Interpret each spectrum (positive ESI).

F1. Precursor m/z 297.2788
97.0614 , 9
107.0844 , 16 = C8H11+
109.1036 , 11
111.1140 , 8
121.1000 , 24 = C9H13+
122.1048 , 9
123.1168 , 12 = C9H15+
135.1158 , 20 = C10H15+
137.1312 , 9 = C10H17+
149.1312 , 42 = C11H17+
151.1439 , 11
163.1477 , 19 = C12H19+
165.1613 , 18
167.1440 , 12 = C11H19O+
167.1771 , 9
177.1629 , 15
181.1587 , 12 = C12H21O+
247.2414 , 100 = C18H31+
248.2453 , 25
265.2517 , 75 = C18H33O+
266.2572 , 26
297.2773 , 21 = precursor
-> C19H37O2+; most likely C19H36O2 as [M+H]+. No structure assigned. Class: Fatty Acyls. Observed at 689 s.

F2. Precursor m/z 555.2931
98.9833 , 14 = H4O4P+
109.0263 , 4
109.1036 , 4
123.1164 , 6 = C9H15+
155.0098 , 100 = C3H8O5P+
156.0130 , 7
239.2344 , 11
243.0255 , 8 = C6H12O8P+
313.2727 , 97 = C19H37O3+
314.2756 , 22
315.2776 , 6
317.0634 , 15 = C9H18O10P+
393.2428 , 31
394.2428 , 6
401.2886 , 6 = C22H41O6+
537.2837 , 22 = C25H46O10P+
538.2987 , 6
539.2973 , 5
555.3001 , 13
-> A weak lead: LPI 16:0, C25H49O12P, [M+H-H2O]+. Observed at 382 s.

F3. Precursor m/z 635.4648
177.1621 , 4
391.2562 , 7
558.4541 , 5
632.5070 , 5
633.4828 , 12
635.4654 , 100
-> The ion is C39H64NaO5+. Another ion of the same compound would help confirm this. Observed at 760 s.

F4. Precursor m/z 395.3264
208.1704 , 9 = C13H22NO+
306.2783 , 100 = C20H36NO+
307.2831 , 23
324.2908 , 6 = C20H38NO2+
325.2936 , 5
393.2601 , 9
395.3264 , 18 = precursor
-> Tentative composition C23H43N2O3+. Observed at 382 s.

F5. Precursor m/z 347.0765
151.0390 , 2 = C8H7O3+
169.0115 , 3
213.1485 , 2
233.0426 , 3 = C12H9O5+
243.0281 , 2 = C13H7O5+
244.0364 , 2
261.0368 , 10
273.0369 , 4
289.0353 , 7 = C14H9O7+
290.0359 , 2
303.0445 , 2
304.0595 , 3
314.1728 , 2
316.0143 , 3
317.0291 , 15 = C15H9O8+
318.0301 , 3
331.0446 , 11 = C16H11O8+
332.0515 , 58 = C16H12O8+•
332.1167 , 2
333.0546 , 11
345.1555 , 4
347.0766 , 100 = precursor
-> [M+H]+ of C17H14O8; probably Limocitrin, COc1cc(-c2oc3c(OC)c(O)cc(O)c3c(=O)c2O)ccc1O or a near isomer. Class: Flavonoids. Observed at 287 s.
Ranked candidates for C17H14O8 [M+H]+: Limocitrin, COc1cc(-c2oc3c(OC)c(O)cc(O)c3c(=O)c2O)ccc1O: 36%; Gossypetin 8,4'-dimethyl ether, COc1ccc(-c2oc3c(OC)c(O)cc(O)c3c(=O)c2O)cc1O: 4%; other: 60%

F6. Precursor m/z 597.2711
107.0831 , 5
121.1008 , 5 = C9H13+
155.0092 , 6 = C5H3N2O4+
237.1033 , 7 = C15H13N2O+
283.1413 , 4
285.1185 , 9 = C11H17N4O5+
297.1236 , 46 = C17H17N2O3+
298.1271 , 11
299.1409 , 9
311.1397 , 40 = C18H19N2O3+
312.1418 , 19
313.1479 , 8
335.2628 , 9
336.2613 , 5
450.1880 , 5
451.2034 , 4
452.2119 , 4 = C32H26N3+
466.2393 , 4 = C31H32NO3+
478.2145 , 5
490.1992 , 5
507.2065 , 4
597.2713 , 100 = precursor
-> C34H37N4O6+; most likely C34H36N4O6 as [M+H]+. No structure assigned. Class: Tetrapyrroles and derivatives. A better scan would help confirm this. Observed at 340 s.

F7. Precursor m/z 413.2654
109.1016 , 14 = C8H13+
135.1138 , 6
301.1387 , 9 = C16H22NaO4+
413.2650 , 100 = precursor
-> C24H38NaO4+; most likely C24H38O4 as [M+Na]+. No structure assigned. Class: Benzene and substituted derivatives. Observed at 670 s.
Ranked candidates for C24H38O4 [M+Na]+: Diisooctyl phthalate, CC(C)CCCCCOC(=O)c1ccccc1C(=O)OCCCCCC(C)C: 30%; Dioctyl Phthalate, CCCCCCCCOC(=O)c1ccccc1C(=O)OCCCCCCCC: 7%; other: 63%

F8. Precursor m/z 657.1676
127.0413 , 3
132.1019 , 3
145.0491 , 17 = C6H9O4+
163.0602 , 6 = C6H11O5+
185.1650 , 6
215.1419 , 4 = C15H19O+
333.0603 , 100 = C16H13O8+
334.0616 , 25
495.1171 , 4
657.1639 , 4 = precursor
-> Tentatively COc1c(OC2OC(CO)C(O)C(O)C2O)cc2oc(-c3ccc(O)c(O)c3)c(OC3OC(CO)C(O)C(O)C3O)c(=O)c2c1O or a related isomer (C28H32O18, [M+H]+). Class: Flavonoids. Observed at 214 s.

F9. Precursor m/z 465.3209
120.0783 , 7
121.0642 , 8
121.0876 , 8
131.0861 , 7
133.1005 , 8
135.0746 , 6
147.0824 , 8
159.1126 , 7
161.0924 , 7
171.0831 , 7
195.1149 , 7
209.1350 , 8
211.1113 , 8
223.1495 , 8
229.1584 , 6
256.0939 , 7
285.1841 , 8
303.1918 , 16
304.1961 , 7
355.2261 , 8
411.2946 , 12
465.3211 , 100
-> Tentative composition C27H45O6+. A better scan would help confirm this. Observed at 236 s.

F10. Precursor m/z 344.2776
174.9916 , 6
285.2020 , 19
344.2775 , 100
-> The ion is C19H38NO4+. A better scan would help confirm this. Observed at 330 s.

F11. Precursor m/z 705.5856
138.0541 , 13 = C7H8NO2+
184.0736 , 100 = C5H15NO4P+
185.0795 , 10
186.0747 , 11
204.0855 , 31
282.2787 , 14 = C18H36NO+
300.2822 , 5
313.2722 , 25 = C19H37O3+
322.3090 , 5 = C21H40NO+
327.3145 , 8
335.2556 , 15
340.3192 , 6 = C21H42NO2+
366.1377 , 11
393.2404 , 7 = C19H38O6P+
512.1967 , 7
548.5456 , 9
566.5479 , 43 = C36H72NO3+
567.5510 , 8
572.5208 , 13
573.5330 , 9
703.5710 , 5
705.5850 , 31 = precursor
-> Tentative composition C39H82N2O6P+. A better scan would help confirm this. Observed at 590 s.

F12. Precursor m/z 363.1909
226.1083 , 18 = C11H16NO4+
229.1320 , 13 = C14H17N2O+
239.1186 , 21
241.0935 , 9
242.1029 , 10 = C11H16NO5+
255.1105 , 13 = C12H17NO5+•
255.1494 , 17 = C16H19N2O+
256.1197 , 14 = C15H16N2O2+•
257.1276 , 100 = C15H17N2O2+
258.1309 , 13
259.1430 , 22 = C15H19N2O2+
270.1336 , 17 = C13H20NO5+
271.1446 , 9 = C16H19N2O2+
285.1227 , 12 = C16H17N2O3+
299.1388 , 78 = C17H19N2O3+
300.1391 , 22
303.1321 , 32 = C16H19N2O4+
316.1451 , 11
318.1580 , 25 = C17H22N2O4+•
331.1655 , 56 = C18H23N2O4+
332.1677 , 12
363.1907 , 74 = precursor
-> Tentative composition C19H27N2O5+. Observed at 277 s.

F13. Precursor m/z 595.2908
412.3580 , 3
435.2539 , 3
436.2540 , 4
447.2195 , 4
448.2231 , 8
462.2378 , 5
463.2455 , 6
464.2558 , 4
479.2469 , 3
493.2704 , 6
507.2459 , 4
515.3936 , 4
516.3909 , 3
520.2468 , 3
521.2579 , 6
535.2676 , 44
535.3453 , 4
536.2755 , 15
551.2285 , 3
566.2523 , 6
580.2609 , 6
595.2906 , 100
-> Losses from the precursor: C2H4O2 to 535.2676, C5H8O4 to 463.2455. No confident formula. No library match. Observed at 548 s.

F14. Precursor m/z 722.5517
157.1228 , 6 = C9H17O2+
206.1391 , 6 = C9H20NO4+
233.1771 , 4 = C15H23NO+•
720.6187 , 6
722.5528 , 100 = precursor
-> Tentative composition C40H77NNaO8+. A better scan would help confirm this. Observed at 730 s.

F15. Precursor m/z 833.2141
127.0395 , 4
145.0276 , 10 = C9H5O2+
146.0293 , 4
149.0652 , 4
155.0708 , 9 = C8H11O3+
177.0537 , 100 = C10H9O3+
178.0578 , 27
195.0635 , 7 = C10H11O4+
205.1087 , 4
302.1125 , 4
321.0962 , 11 = C16H17O7+
331.1423 , 5
333.0597 , 82 = C16H13O8+
334.0640 , 17
335.0612 , 4 = C12H15O11+
339.1066 , 87 = C16H19O8+
340.1091 , 17
341.1074 , 5 = C12H21O11+
501.1574 , 4
527.2409 , 5 = C33H35O6+
557.2390 , 4 = C30H37O10+
829.4367 , 6
-> Tentatively COc1cc(C=CC(=O)OC2C(OCC3OC(Oc4c(-c5ccc(O)c(O)c5)oc5cc(O)c(OC)c(O)c5c4=O)C(O)C(O)C3O)OC(CO)C(O)C2O)ccc1O or a related isomer (C38H40O21, [M+H]+). Class: Flavonoids. Observed at 233 s.
Ranked candidates for C38H40O21 [M+H]+: COc1cc(C=CC(=O)OC2C(OCC3OC(Oc4c(-c5ccc(O)c(O)c5)oc5cc(O)c(OC)c(O)c5c4=O)C(O)C(O)C3O)OC(CO)C(O)C2O)ccc1O: 15%; COc1cc(C=CC(=O)OC2C(OC3C(Oc4c(-c5ccc(O)c(O)c5)oc5cc(O)c(OC)c(O)c5c4=O)OC(CO)C(O)C3O)OC(CO)C(O)C2O)ccc1O (in silico): 4%; other: 81%

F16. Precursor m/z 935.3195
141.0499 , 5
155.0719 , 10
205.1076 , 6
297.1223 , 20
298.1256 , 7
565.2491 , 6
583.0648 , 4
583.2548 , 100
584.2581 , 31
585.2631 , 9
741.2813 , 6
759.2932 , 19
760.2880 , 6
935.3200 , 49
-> Tentative composition C45H51N4O18+. Observed at 274 s.

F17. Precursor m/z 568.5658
109.0990 , 6
121.0558 , 6
181.1087 , 9
238.2516 , 7 = C16H32N+
254.2835 , 15 = C17H36N+
255.2860 , 7
256.2632 , 14 = C16H34NO+
264.2643 , 11
266.2844 , 54 = C18H36N+
267.2816 , 10
284.2951 , 80 = C18H38NO+
285.2994 , 24
302.3024 , 11
303.3083 , 9
310.3159 , 11
312.3199 , 11
328.3446 , 6
532.5444 , 8 = C36H70NO+
550.5544 , 87 = C36H72NO2+
551.5564 , 25
552.5601 , 6
568.5654 , 100 = precursor
-> Likely the lipid Cer 36:0;O2 (C36H73NO3, [M+H]+). Observed at 697 s.

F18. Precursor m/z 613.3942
127.1115 , 11 = C8H15O+
133.1033 , 9
137.1302 , 13
141.0164 , 27
171.1154 , 8 = C13H15+
189.1635 , 13 = C14H21+
201.1624 , 9 = C15H21+
202.1670 , 8
215.1765 , 10
254.2055 , 15
255.2089 , 9 = C19H27+
297.2561 , 12 = C22H33+
365.3208 , 37
366.3269 , 15
383.3307 , 100 = C27H43O+
384.3327 , 43
401.3408 , 27 = C27H45O2+
541.3497 , 10 = C33H49O6+
559.3618 , 16 = C33H51O7+
560.3649 , 8
577.3745 , 24 = C33H53O8+
578.3731 , 10
-> Tentatively cholestane-3,7,12,25-tetrol-3-glucuronide, CC(CCCC(C)(C)O)C1CCC2C3C(O)CC4CC(OC5OC(C(=O)O)C(O)C(O)C5O)CCC4(C)C3CC(O)C12C or a related isomer (C33H56O10, [M+H]+). Class: Steroids and steroid derivatives. Observed at 323 s.
Ranked candidates for C33H56O10 [M+H]+: cholestane-3,7,12,25-tetrol-3-glucuronide, CC(CCCC(C)(C)O)C1CCC2C3C(O)CC4CC(OC5OC(C(=O)O)C(O)C(O)C5O)CCC4(C)C3CC(O)C12C: 20%; other: 80%

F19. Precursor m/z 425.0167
137.0222 , 10 = C7H5O3+
145.1012 , 8
181.0121 , 8 = C8H5O5+
272.0294 , 6
273.0370 , 8 = C14H9O6+
285.0446 , 11
301.0366 , 12
302.0444 , 8
329.0318 , 18
330.0350 , 100 = C16H10O8+•
331.0369 , 16
332.0404 , 10
338.1312 , 10
344.0536 , 7
345.0603 , 87 = C17H13O8+
346.0626 , 13
346.1325 , 6
347.0588 , 8
355.2621 , 12
356.2622 , 8
369.2416 , 7
425.0156 , 76 = precursor
-> C17H13O11S+; most likely C17H12O11S as [M+H]+. No structure assigned. Observed at 279 s.
Ranked candidates for C17H12O11S [M+H]+: COc1cc2c(=O)oc3c(OC)c(OS(=O)(=O)O)cc4c(=O)oc(c1OC)c2c34: 11%; COc1c(-c2ccc(O)c(OS(=O)(=O)O)c2)oc2cc3c(c(O)c2c1=O)OCO3 (in silico): 8%; COc1c(-c2ccc(OS(=O)(=O)O)c(O)c2)oc2cc3c(c(O)c2c1=O)OCO3 (in silico): 5%; other: 76%

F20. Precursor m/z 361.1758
209.1070 , 18 = C14H13N2+
210.1145 , 18 = C14H14N2+•
224.0934 , 18 = C14H12N2O+•
240.0941 , 13
241.0978 , 17 = C14H13N2O2+
253.1349 , 11 = C16H17N2O+
254.1060 , 14 = C15H14N2O2+•
255.1121 , 74 = C15H15N2O2+
257.1229 , 11
268.1196 , 17
269.1266 , 21 = C16H17N2O2+
283.1077 , 20 = C16H15N2O3+
297.1236 , 100 = C17H17N2O3+
298.1244 , 18
299.1388 , 12 = C17H19N2O3+
301.1197 , 24 = C16H17N2O4+
314.1273 , 22 = C17H18N2O4+•
316.1414 , 28 = C17H20N2O4+•
317.1398 , 16 = C18H21O5+
329.1483 , 74 = C18H21N2O4+
330.1526 , 16
361.1750 , 88 = precursor
-> C19H25N2O5+; most likely C19H24N2O5 as [M+H]+. No structure assigned. Observed at 279 s.

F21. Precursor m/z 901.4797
113.0593 , 7 = C6H9O2+
129.0547 , 22 = C6H9O3+
145.0487 , 14 = C6H9O4+
147.0647 , 14 = C6H11O4+
253.1954 , 19 = C19H25+
254.1975 , 6
255.0885 , 10
271.2049 , 48 = C19H27O+
272.2072 , 7
273.0972 , 14 = C12H17O7+
309.1159 , 31 = C12H21O9+
310.1217 , 10
395.2945 , 10 = C27H39O2+
413.3048 , 33 = C27H41O3+
414.3084 , 8
431.3159 , 100 = C27H43O4+
432.3161 , 31
433.3226 , 8
471.1737 , 8
593.3641 , 8 = C33H53O9+
739.4206 , 7 = C39H63O13+
755.4130 , 11
-> Tentatively CC1OC(OC2C(OC3CCC4(C)C(=CCC5C4CCC4(C)C5CC5OC6(CCC(CO)CO6)C(C)C54)C3)OC(CO)C(O)C2OC2OC(CO)C(O)C(O)C2O)C(O)C(O)C1O or a related isomer (C45H72O18, [M+H]+). Class: Steroids and steroid derivatives. Observed at 295 s.

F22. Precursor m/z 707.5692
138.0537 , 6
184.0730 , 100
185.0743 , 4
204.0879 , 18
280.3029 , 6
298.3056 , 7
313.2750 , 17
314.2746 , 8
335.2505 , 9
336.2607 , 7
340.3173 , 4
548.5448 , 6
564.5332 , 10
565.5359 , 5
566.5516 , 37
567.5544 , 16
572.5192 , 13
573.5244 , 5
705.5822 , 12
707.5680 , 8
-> Losses from the precursor: C2H8NO4P to 566.5516. Formula candidates: C38H80N2O7P+ (score 0.16, explains 81%). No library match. Observed at 591 s.

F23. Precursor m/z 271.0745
112.0213 , 5 = C5H6NS+
140.0164 , 100 = C6H6NOS+
141.0189 , 7
142.0158 , 4
149.0047 , 5 = C8H5OS+
166.0314 , 23 = C8H8NOS+
182.0267 , 46 = C8H8NO2S+ from *Sc1cc(NC(C)=O)ccc1O
183.0297 , 4
208.0436 , 27 = C10H10NO2S+
225.0677 , 6 = C10H13N2O2S+
254.0484 , 7 = C11H12NO4S+
271.0738 , 13 = precursor
-> [M+H]+ of C11H14N2O4S, probably 3-(Cystein-S-yl)paracetamol, CC(=O)Nc1ccc(O)c(SCC(N)C(=O)O)c1. Class: Carboxylic acids and derivatives. Observed at 46 s.
Ranked candidates for C11H14N2O4S [M+H]+: 3-(Cystein-S-yl)paracetamol, CC(=O)Nc1ccc(O)c(SCC(N)C(=O)O)c1: 74%; CC(=O)Nc1ccc(O)cc1SCC(N)C(=O)O: 4%; other: 22%

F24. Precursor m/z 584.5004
263.2365 , 8 = C18H31O+
264.2433 , 5
283.2574 , 10
284.2668 , 8
306.2796 , 7 = C20H36NO+
584.5002 , 100 = precursor
-> C36H67NNaO3+; most likely C36H67NO3 as [M+Na]+. No structure assigned. Another ion of the same compound would help confirm this. Observed at 752 s.

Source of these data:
Sample origin: Homo sapiens
MS platform: maXis
Study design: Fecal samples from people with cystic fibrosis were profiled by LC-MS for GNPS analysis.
Material: feces
Clinical group: cystic fibrosis
Title: CF Fecal study
MassIVE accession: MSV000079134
